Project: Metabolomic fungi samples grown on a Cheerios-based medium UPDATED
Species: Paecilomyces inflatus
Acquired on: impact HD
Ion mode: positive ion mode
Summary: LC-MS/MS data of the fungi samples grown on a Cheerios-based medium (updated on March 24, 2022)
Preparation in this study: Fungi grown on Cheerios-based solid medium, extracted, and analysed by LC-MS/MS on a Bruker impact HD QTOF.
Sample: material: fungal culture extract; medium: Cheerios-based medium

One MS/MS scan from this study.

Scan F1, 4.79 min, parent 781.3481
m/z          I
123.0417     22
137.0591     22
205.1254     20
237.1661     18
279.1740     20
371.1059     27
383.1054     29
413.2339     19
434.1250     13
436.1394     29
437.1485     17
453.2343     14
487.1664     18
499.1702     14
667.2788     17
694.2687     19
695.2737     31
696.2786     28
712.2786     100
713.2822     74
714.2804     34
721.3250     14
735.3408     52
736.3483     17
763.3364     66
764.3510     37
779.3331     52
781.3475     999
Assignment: Mass differences fit H2O to 763.3364. No confident formula. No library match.
